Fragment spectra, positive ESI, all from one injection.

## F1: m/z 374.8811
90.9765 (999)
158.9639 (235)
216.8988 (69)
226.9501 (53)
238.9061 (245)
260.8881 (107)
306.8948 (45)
Likely inorganic or metal-containing ion. Retention 18.0 min.

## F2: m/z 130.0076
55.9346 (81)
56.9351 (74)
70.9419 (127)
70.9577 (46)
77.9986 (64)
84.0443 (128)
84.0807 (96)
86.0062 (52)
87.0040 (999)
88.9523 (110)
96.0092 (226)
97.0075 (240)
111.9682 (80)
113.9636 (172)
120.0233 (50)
Not annotated. Retention 18.3 min.

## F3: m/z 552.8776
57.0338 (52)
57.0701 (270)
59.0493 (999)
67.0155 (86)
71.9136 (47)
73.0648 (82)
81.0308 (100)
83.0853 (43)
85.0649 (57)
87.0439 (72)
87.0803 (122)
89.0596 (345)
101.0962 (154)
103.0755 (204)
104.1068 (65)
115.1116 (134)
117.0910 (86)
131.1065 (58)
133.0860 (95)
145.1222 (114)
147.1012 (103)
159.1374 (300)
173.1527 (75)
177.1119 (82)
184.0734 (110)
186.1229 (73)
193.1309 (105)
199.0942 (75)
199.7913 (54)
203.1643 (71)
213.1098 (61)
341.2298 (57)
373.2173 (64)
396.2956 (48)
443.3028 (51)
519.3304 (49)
Fragments with one fitting formula: 147.1012 C7H15O3+, 145.1222 C8H17O2+, 133.0860 C6H13O3+, 131.1065 C7H15O2+, 117.0910 C6H13O2+, 115.1116 C7H15O+, 104.1068 C5H14NO+, 103.0755 C5H11O2+, 101.0962 C6H13O+, 89.0596 C4H9O2+, 87.0803 C5H11O+, 87.0439 C4H7O2+, 85.0649 C5H9O+, 73.0648 C4H9O+, 59.0493 C3H7O+, 57.0701 C4H9+, 57.0338 C3H5O+. Retention 14.9 min.

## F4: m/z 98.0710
51.9159 (42)
56.0497 (123) <C3H6N+>
56.9426 (54)
57.0449 (101) <C2H5N2+>
70.0653 (100)
72.9370 (70)
81.0448 (132) <C4H5N2+>
98.0712 (999) <precursor>
Composition C4H8N3+; not identified further. A better scan would help confirm this. Retention 15.5 min.

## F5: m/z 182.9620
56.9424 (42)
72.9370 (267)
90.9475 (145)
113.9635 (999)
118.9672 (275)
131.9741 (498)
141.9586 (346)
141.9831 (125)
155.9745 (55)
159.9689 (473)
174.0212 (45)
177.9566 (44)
Likely inorganic or metal-containing ion. Retention 18.1 min.

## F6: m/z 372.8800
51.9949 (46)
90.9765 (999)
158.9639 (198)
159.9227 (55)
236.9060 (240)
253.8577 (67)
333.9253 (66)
Likely inorganic or metal-containing ion. Retention 18.0 min.

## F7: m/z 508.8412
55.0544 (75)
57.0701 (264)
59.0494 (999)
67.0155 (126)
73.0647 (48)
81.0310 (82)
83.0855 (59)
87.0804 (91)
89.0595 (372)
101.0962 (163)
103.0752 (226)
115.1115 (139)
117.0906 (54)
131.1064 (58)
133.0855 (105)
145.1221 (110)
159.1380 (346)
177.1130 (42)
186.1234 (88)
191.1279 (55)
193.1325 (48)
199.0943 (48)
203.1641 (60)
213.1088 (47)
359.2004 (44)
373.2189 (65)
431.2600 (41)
Fragments with one fitting formula: 159.1380 C9H19O2+, 145.1221 C8H17O2+, 133.0855 C6H13O3+, 131.1064 C7H15O2+, 117.0906 C6H13O2+, 115.1115 C7H15O+, 103.0752 C5H11O2+, 101.0962 C6H13O+, 89.0595 C4H9O2+, 87.0804 C5H11O+, 83.0855 C6H11+, 59.0494 C3H7O+, 57.0701 C4H9+, 55.0544 C4H7+. Retention 15.0 min.

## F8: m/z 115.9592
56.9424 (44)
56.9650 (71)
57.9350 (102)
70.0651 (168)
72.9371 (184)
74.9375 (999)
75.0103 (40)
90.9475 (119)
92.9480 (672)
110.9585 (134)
Likely inorganic or metal-containing ion. Retention 18.3 min.

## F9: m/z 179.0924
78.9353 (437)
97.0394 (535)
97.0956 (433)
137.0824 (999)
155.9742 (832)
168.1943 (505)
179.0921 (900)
Best ion formula, uncertain: C8H11N4O+. Retention 15.5 min.

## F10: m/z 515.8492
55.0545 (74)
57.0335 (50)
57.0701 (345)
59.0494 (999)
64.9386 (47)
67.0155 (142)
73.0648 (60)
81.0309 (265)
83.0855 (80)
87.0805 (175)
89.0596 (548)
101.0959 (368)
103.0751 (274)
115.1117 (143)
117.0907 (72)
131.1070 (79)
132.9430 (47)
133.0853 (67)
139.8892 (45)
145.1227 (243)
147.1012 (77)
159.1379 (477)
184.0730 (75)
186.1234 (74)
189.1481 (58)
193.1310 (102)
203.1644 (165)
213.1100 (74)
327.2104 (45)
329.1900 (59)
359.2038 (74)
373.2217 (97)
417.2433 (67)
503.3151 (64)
Fragments with one fitting formula: 159.1379 C9H19O2+, 147.1012 C7H15O3+, 145.1227 C8H17O2+, 131.1070 C7H15O2+, 117.0907 C6H13O2+, 115.1117 C7H15O+, 103.0751 C5H11O2+, 101.0959 C6H13O+, 89.0596 C4H9O2+, 87.0805 C5H11O+, 83.0855 C6H11+, 73.0648 C4H9O+, 59.0494 C3H7O+, 57.0701 C4H9+, 57.0335 C3H5O+, 55.0545 C4H7+. Retention 15.2 min.

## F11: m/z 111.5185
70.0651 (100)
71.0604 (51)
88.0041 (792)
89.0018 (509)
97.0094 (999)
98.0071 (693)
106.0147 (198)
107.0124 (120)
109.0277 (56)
Unassigned. Retention 15.4 min.

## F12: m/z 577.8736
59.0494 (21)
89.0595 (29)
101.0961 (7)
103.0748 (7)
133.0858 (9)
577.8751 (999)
Fragments with one fitting formula: 133.0858 C6H13O3+, 101.0961 C6H13O+, 89.0595 C4H9O2+, 59.0494 C3H7O+. Retention 15.4 min.

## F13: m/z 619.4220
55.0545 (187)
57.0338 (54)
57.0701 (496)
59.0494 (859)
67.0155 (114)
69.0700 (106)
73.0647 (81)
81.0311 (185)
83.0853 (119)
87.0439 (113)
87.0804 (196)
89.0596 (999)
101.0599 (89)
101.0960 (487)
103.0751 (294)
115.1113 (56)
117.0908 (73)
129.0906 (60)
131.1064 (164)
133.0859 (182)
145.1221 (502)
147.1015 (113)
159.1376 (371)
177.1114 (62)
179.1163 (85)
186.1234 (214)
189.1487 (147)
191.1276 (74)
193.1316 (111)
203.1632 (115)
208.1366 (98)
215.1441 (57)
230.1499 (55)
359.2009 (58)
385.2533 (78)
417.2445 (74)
Fragments with one fitting formula: 159.1376 C9H19O2+, 147.1015 C7H15O3+, 145.1221 C8H17O2+, 133.0859 C6H13O3+, 131.1064 C7H15O2+, 129.0906 C7H13O2+, 117.0908 C6H13O2+, 115.1113 C7H15O+, 103.0751 C5H11O2+, 101.0960 C6H13O+, 101.0599 C5H9O2+, 89.0596 C4H9O2+, 87.0804 C5H11O+, 87.0439 C4H7O2+, 83.0853 C6H11+, 73.0647 C4H9O+, 69.0700 C5H9+, 59.0494 C3H7O+, 57.0701 C4H9+, 57.0338 C3H5O+, 55.0545 C4H7+. Retention 15.3 min.

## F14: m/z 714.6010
81.0699 (90) <C6H9+>
83.0855 (45) <C6H11+>
95.0853 (107) <C7H11+>
97.1008 (52) <C7H13+>
105.0697 (87) <C8H9+>
107.0851 (44) <C8H11+>
109.1012 (79) <C8H13+>
113.0961 (48) <C7H13O+>
121.1009 (74) <C9H13+>
123.1163 (50) <C9H15+>
133.1008 (109) <C10H13+>
135.1170 (65) <C10H15+>
139.1118 (44) <C9H15O+>
145.1011 (73) <C11H13+>
147.1163 (52) <C11H15+>
149.1323 (61) <C11H17+>
159.1165 (211) <C12H15+>
161.1320 (45) <C12H17+>
173.1322 (96) <C13H17+>
187.1476 (42) <C14H19+>
201.1634 (100) <C15H21+>
213.1628 (58) <C16H21+>
241.1949 (48) <C18H25+>
255.2096 (58) <C19H27+>
277.2158 (85) <C18H29O2+>
295.2253 (143) <C18H31O3+>
367.3350 (999) <C27H43+>
385.3459 (306) <C27H45O+>
Ion C45H80NO5+, likely [M+NH4]+ of C45H76O5; structure open. Class: Steroids and steroid derivatives. Retention 16.2 min.

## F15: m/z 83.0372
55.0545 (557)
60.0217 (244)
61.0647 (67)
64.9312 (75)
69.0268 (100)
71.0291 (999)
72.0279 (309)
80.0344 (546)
No confident match or formula. Retention 18.2 min.

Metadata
Organism or sample type: Homo sapiens
Method: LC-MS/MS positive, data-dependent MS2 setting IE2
Material: cord serum
Study: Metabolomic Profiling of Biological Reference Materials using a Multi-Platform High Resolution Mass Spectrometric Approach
Tags: Metabolomics, Biofluid
